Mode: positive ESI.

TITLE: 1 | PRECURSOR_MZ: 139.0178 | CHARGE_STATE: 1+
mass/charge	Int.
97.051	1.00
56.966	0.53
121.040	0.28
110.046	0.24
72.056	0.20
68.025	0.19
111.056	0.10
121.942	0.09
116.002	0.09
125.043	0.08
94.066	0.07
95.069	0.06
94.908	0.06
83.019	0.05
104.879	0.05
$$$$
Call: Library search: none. Formula: undetermined. Eluted at 6.9 min. Collision energy 35.

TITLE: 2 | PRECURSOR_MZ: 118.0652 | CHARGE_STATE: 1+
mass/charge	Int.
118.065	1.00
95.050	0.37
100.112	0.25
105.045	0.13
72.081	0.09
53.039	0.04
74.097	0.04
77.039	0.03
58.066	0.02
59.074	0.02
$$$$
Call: The ion is C8H8N+. Eluted at 6.6 min. Collision energy 35.

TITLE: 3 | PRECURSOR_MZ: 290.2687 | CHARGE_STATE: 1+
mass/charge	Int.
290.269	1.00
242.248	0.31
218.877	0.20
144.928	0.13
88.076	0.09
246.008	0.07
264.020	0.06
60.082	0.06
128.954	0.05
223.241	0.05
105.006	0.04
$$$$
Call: Tentative composition C16H36NO3+. Eluted at 6.9 min. Collision energy 35.

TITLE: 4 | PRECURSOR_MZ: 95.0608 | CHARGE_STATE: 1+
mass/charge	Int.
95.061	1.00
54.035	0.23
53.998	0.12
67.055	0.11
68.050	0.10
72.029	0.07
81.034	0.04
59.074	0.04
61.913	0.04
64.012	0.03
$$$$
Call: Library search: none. Formula: undetermined. Neutral losses: HCN to 68.050. Low-mass fragments fit 68.050 C4H6N+, 67.055 C5H7+. Eluted at 6.8 min. Collision energy 35.

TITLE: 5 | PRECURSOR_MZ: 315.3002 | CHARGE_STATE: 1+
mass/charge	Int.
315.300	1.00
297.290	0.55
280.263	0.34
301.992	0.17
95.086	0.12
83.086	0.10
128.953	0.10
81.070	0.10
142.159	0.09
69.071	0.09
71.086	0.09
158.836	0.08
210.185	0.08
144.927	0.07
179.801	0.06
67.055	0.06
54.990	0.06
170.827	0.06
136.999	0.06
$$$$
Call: The ion is C18H39N2O2+. Eluted at 6.7 min. Collision energy 35.

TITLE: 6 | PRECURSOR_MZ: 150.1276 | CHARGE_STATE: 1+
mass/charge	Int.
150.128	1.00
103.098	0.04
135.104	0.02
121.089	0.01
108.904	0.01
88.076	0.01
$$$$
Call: The ion is C10H16N+. Eluted at 6.8 min. Collision energy 35.

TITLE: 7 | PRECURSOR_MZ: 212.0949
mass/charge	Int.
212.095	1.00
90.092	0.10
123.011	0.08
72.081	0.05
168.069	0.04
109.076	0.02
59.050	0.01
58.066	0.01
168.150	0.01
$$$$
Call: The ion is C7H18NO4S+. Likely class: Organic sulfonic acids and derivatives. Estimated probability 1.00. Eluted at 6.9 min. Collision energy 35.
Annotated peaks: 58.066 C3H8N+ | 59.050 C3H7O+ | 72.081 C4H10N+ | 90.092 C4H12NO+ | 123.011 C3H7O3S+ (loss of C4H11NO) | 168.069 C5H14NO3S+ (loss of C2H4O) | 212.095 C7H18NO4S+ precursor
Chance of each structure for C7H17NO4S [M+H]+: C[N+](C)(CCO)CCCS(=O)(=O)[O-] 0.30 | none of these 0.70

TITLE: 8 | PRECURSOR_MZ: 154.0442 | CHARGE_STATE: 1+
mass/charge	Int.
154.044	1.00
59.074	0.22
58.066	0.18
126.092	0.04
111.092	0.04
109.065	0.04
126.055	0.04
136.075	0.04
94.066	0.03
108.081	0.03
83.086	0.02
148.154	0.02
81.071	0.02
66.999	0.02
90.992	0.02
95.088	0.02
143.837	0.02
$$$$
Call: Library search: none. Formula: undetermined. Low-mass fragments fit 109.065 C7H9O+, 94.066 C6H8N+. Eluted at 6.5 min. Collision energy 35.

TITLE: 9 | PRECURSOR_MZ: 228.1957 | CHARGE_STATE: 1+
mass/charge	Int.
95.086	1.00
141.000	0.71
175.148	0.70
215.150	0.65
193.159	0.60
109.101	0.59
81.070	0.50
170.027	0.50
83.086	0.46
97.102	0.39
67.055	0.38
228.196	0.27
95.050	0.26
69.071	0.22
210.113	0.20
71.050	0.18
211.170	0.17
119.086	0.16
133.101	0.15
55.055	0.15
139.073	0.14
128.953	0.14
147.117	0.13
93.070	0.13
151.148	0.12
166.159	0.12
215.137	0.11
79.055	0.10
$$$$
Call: Likely formula C13H25NO2 ([M+H]+, ion C13H26NO2+). Estimated probability 0.72. Eluted at 6.8 min. Collision energy 35.
Annotated peaks: 55.055 C4H7+ | 67.055 C5H7+ | 69.071 C5H9+ | 71.050 C4H7O+ | 79.055 C6H7+ | 81.070 C6H9+ | 83.086 C6H11+ | 93.070 C7H9+ | 95.050 C6H7O+ | 95.086 C7H11+ | 97.102 C7H13+ | 109.101 C8H13+ | 119.086 C9H11+ | 133.101 C10H13+ (loss of C3H13NO2) | 147.117 C11H15+ (loss of C2H11NO2) | 151.148 C11H19+ (loss of C2H7NO2) | 166.159 C11H20N+ (loss of C2H6O2) | 175.148 C13H19+ (loss of 2 H2O + NH3) | 193.159 C13H21O+ (loss of H2O + NH3) | 211.170 C13H23O2+ (loss of NH3) | 228.196 C13H26NO2+ precursor
Chance of each structure for C13H25NO2 [M+H]+: 13-aminotridec-8-enoic acid, NCCCCC=CCCCCCCC(=O)O 0.33 | none of these 0.67

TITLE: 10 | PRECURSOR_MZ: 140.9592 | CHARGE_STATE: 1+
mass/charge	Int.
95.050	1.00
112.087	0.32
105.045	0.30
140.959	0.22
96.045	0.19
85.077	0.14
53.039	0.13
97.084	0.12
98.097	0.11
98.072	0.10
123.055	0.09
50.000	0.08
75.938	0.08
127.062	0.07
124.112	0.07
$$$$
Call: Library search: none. Formula: undetermined. The spectrum may be mixed. Eluted at 6.7 min. Collision energy 35.

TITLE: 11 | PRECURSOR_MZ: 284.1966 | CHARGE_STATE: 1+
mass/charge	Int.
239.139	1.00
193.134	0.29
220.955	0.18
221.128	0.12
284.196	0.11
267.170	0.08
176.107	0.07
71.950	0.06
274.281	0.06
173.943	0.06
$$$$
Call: Tentative composition C14H26N3O3+. Estimated probability 0.86. Eluted at 6.5 min. Collision energy 35.
Annotated peaks: 176.107 C11H14NO+ | 193.134 C11H17N2O+ (loss of C3H9NO2) | 221.128 C12H17N2O2+ (loss of C2H9NO) | 239.139 C12H19N2O3+ (loss of C2H7N) | 284.196 C14H26N3O3+ precursor

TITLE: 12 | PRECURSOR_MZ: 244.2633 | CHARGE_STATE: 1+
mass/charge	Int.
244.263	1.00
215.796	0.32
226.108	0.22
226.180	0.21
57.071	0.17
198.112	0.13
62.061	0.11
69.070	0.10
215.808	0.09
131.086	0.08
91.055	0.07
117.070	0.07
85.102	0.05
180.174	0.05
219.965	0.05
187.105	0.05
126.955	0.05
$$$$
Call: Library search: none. Formula: undetermined. Eluted at 6.5 min. Collision energy 35.

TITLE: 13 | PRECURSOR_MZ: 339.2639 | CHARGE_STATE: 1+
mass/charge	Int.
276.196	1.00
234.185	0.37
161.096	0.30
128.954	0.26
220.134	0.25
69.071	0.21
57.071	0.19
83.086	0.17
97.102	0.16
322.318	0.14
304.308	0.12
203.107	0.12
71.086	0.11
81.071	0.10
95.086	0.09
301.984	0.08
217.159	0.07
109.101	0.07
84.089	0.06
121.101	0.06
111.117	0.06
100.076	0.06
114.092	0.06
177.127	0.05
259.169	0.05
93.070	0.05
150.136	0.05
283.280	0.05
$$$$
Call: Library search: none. Candidate ion formulas, none certain: C19H35N2O3+, score 0.55. If right, neutral C19H34N2O3, [M+H]+. Assuming C19H35N2O3+: fragment formulas: 276.196 C17H26NO2+, 234.185 C15H24NO+, 177.127 C12H17O+, 161.096 C11H13O+, 121.101 C9H13+, 114.092 C6H12NO+, 111.117 C8H15+, 109.101 C8H13+, 100.076 C5H10NO+, 97.102 C7H13+, 95.086 C7H11+, 93.070 C7H9+, 83.086 C6H11+, 81.071 C6H9+, 71.086 C5H11+, 69.071 C5H9+, 57.071 C4H9+. Eluted at 6.9 min. Collision energy 35.

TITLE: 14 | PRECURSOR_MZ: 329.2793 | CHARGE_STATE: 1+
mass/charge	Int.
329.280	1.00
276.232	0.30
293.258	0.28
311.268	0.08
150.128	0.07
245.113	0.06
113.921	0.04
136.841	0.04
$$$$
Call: The ion is C18H37N2O3+. This scan alone may not settle the call. Eluted at 6.5 min. Collision energy 35.

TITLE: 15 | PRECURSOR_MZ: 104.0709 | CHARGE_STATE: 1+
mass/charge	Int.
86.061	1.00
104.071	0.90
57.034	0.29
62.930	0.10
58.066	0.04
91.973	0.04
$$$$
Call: Likely 3-aminoisobutanoic acid, CC(CN)C(=O)O (C4H9NO2, [M+H]+). Estimated probability 0.80. Eluted at 6.8 min. Collision energy 35.
Annotated peaks: 57.034 C3H5O+ (loss of CH5NO) | 58.066 C3H8N+ (loss of CH2O2) | 86.061 C4H8NO+ (loss of H2O) | 104.071 C4H10NO2+ precursor
Chance of each structure for C4H9NO2 [M+H]+: 3-aminoisobutanoic acid, CC(CN)C(=O)O 0.80 | none of these 0.20

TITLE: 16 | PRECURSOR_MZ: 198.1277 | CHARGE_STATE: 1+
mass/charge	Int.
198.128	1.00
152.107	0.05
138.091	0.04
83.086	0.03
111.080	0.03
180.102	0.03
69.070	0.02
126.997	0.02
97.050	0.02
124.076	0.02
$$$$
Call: Tentative composition C14H16N+. The spectrum may be mixed. Eluted at 6.4 min. Collision energy 35.

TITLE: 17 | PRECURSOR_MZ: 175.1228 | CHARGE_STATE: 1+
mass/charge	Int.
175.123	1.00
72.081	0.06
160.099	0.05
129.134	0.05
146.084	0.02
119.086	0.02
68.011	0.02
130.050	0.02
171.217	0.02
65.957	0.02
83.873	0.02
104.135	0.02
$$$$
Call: Tentative composition C11H15N2+. Estimated probability 0.83. Eluted at 6.5 min. Collision energy 35.
Annotated peaks: 72.081 C4H10N+ | 119.086 C9H11+ (loss of C2H4N2) | 146.084 C9H10N2+• | 160.099 C10H12N2+• | 175.123 C11H15N2+ precursor
Chance of each structure for C11H14N2 [M+H]+: 3-ethyl-1-methylindol-2-amine, CCc1c(N)n(C)c2ccccc12 0.12 | none of these 0.88

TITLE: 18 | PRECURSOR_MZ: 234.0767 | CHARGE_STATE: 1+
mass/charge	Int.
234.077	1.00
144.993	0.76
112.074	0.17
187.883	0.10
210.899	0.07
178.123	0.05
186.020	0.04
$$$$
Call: [M+Na]+ of C7H17NO4S; best candidate, uncertain: C[N+](C)(CCO)CCCS(=O)(=O)[O-]. Likely class: Organic sulfonic acids and derivatives. Estimated probability 0.54. Eluted at 6.5 min. Collision energy 35.
Annotated peaks: 112.074 C4H11NNaO+ | 144.993 C3H6NaO3S+ (loss of C4H11NO) | 234.077 C7H17NNaO4S+ precursor
Chance of each structure for C7H17NO4S [M+Na]+: C[N+](C)(CCO)CCCS(=O)(=O)[O-] 0.54 | none of these 0.46

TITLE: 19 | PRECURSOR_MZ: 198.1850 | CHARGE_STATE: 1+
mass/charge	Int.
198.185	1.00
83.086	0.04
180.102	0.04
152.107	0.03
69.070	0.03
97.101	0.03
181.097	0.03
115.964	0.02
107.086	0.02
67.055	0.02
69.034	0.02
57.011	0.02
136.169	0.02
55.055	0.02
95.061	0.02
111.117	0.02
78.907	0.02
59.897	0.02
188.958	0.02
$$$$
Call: Tentative composition C12H24NO+. The spectrum may be mixed. Eluted at 6.8 min. Collision energy 35.

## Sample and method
MS platform: Q Exactive
Run details: treatment: 13C7,15N-labelled homarine; time: 6 hours; material: marine particulate matter on filter; dose: 90 nM; latitude and longitude as deposited: 48.15 N, 123.01 W; method: HILIC positive mode DDA; setting: Puget Sound seawater, 8 m depth, summer
Title: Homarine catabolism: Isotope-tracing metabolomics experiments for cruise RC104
